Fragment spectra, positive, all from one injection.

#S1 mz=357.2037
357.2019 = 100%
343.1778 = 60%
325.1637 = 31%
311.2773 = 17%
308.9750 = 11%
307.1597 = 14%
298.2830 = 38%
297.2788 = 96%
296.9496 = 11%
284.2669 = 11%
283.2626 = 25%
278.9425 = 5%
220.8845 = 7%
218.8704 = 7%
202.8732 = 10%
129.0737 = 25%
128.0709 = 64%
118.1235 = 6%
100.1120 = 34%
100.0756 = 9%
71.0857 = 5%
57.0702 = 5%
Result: Best ion formula, uncertain: C20H30NaO4+. Possibly formed in the source. Some main peaks are unassigned, so the spectrum may be mixed. The spectrum may be mixed. tR 875 s. CE 32.

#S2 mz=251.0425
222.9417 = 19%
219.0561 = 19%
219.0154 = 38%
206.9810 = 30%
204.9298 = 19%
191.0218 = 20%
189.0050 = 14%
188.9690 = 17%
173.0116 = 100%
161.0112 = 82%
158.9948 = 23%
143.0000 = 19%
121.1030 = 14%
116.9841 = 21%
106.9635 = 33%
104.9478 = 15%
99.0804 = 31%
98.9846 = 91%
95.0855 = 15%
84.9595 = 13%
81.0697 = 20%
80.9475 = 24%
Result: Reads as metal adduct ion. Confidence 0.53. The spectrum may be mixed. tR 875 s. CE 32.

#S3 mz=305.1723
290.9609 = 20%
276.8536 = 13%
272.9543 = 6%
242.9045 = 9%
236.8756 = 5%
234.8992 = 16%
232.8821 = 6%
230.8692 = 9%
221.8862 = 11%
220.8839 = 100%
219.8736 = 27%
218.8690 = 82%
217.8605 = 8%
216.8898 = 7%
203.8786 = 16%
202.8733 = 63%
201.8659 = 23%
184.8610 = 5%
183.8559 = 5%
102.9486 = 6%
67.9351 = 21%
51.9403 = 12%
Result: Best ion formula, uncertain: C16H26NaO4+. Another ion of the same compound would help confirm this. Some main peaks are unassigned, so the spectrum may be mixed. The spectrum may be mixed. tR 875 s. CE 32.

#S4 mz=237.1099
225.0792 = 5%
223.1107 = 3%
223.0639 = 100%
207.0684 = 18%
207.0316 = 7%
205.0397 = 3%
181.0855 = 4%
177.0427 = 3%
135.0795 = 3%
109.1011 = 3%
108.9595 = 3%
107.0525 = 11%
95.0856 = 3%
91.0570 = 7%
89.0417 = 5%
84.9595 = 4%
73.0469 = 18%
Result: Reads as siloxane background ion. Confidence 0.95. The spectrum may be mixed. tR 875 s. CE 32.

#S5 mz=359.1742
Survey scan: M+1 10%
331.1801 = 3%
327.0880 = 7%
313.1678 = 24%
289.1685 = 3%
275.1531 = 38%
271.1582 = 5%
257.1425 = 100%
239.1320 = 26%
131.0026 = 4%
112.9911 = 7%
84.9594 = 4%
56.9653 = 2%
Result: Formula candidates: C14H33O6P2+ (57% of fragment height). Neutral losses: CH2O2 to 313.1678. tR 878 s. CE 32.

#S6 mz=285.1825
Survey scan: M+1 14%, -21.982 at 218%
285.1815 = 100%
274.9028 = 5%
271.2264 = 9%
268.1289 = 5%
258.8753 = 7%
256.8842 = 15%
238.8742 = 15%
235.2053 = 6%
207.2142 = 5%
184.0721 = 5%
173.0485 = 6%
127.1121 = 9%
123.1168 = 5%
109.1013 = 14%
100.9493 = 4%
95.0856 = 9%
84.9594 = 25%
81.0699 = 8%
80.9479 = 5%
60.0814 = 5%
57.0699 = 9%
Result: The ion is C17H26NaO2+. Another ion of the same compound would help confirm this. tR 880 s. CE 32.

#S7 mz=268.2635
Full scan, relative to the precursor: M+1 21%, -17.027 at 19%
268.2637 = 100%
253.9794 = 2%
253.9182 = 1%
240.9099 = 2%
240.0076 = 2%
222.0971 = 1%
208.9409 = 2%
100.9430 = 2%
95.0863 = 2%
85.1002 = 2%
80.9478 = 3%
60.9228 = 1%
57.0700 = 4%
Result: Best ion formula, uncertain: C17H34NO+. tR 880 s. CE 32.

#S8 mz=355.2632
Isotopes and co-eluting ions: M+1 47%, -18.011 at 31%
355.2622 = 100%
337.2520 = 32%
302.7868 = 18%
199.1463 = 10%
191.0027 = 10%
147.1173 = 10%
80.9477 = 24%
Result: Best ion formula, uncertain: C24H35O2+. tR 880 s. CE 32.

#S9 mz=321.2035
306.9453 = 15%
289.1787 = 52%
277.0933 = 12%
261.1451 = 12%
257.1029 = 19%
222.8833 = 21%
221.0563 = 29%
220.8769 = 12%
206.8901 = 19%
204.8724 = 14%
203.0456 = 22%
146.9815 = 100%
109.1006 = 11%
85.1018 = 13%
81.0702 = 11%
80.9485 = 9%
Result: Fragments with one fitting formula: 85.1018 C6H13+, 81.0702 C6H9+. The spectrum may be mixed. tR 883 s. CE 32.

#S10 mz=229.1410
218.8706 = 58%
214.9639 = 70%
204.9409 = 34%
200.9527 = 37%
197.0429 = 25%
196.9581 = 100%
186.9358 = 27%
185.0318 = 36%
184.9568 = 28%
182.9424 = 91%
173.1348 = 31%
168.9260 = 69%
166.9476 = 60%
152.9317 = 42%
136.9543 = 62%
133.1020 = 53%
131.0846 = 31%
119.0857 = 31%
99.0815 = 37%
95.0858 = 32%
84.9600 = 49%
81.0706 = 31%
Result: No confident match or formula. The spectrum may be mixed. tR 885 s. CE 32.

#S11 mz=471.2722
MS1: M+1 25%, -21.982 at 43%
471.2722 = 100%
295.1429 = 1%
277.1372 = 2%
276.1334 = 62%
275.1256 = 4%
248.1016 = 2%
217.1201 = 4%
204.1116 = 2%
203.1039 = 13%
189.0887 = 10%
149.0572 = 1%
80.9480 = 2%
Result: Best ion formula, uncertain: C26H40NaO6+. Confidence 0.66. tR 886 s. CE 32.
Peak formulas, by exact mass: m/z 471.2722 C26H40NaO6+ precursor | m/z 276.1334 C14H21NaO4+• | m/z 275.1256 C14H20NaO4+ | m/z 217.1201 C12H18NaO2+ | m/z 203.1039 C11H16NaO2+ | m/z 189.0887 C10H14NaO2+

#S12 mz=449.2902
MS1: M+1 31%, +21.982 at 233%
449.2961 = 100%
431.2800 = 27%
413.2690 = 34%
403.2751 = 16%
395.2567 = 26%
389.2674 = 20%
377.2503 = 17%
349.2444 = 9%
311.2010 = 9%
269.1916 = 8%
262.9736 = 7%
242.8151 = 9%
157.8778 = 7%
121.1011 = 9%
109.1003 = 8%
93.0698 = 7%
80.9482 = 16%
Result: Formula candidates: C27H37N4O2+ (49% of fragment height). Neutral losses: H2O to 431.2800, 2 H2O to 413.2690. Fragments with one fitting formula: 121.1011 C9H13+, 93.0698 C7H9+. tR 886 s. CE 32.

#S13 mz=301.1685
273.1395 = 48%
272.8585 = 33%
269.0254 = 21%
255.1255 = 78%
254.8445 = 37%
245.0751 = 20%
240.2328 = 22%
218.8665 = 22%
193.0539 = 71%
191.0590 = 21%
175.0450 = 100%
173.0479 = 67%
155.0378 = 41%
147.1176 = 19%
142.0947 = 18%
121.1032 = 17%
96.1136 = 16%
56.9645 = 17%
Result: Best ion formula, uncertain: C12H28O6P+. The selected precursor is its M+2 isotope peak. The spectrum may be mixed. tR 887 s. CE 32.

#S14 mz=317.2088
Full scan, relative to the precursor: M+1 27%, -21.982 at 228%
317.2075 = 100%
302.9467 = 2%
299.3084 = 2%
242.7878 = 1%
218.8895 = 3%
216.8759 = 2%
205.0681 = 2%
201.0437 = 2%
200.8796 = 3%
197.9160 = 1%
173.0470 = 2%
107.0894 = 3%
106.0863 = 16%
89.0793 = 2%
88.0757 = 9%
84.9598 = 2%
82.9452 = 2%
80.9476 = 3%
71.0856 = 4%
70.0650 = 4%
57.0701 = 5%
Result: Fragments with one fitting formula: 106.0863 C4H12NO2+, 88.0757 C4H10NO+, 71.0856 C5H11+, 70.0650 C4H8N+, 57.0701 C4H9+. tR 888 s. CE 32.

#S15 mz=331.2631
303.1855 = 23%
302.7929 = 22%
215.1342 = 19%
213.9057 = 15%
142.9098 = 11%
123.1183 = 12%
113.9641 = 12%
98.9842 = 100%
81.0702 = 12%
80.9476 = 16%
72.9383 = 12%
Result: The ion is C22H35O2+. This scan alone may not settle the call. The spectrum may be mixed. tR 888 s. CE 32.

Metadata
Organism or sample type: Homo sapiens
Instrument: Thermo Q Exactive HF-X Orbitrap
Study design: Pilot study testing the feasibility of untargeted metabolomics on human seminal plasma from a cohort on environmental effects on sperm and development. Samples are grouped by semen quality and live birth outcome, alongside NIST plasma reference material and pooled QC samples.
Material: NIST SRM 1950 blood plasma
Run type: standard
Run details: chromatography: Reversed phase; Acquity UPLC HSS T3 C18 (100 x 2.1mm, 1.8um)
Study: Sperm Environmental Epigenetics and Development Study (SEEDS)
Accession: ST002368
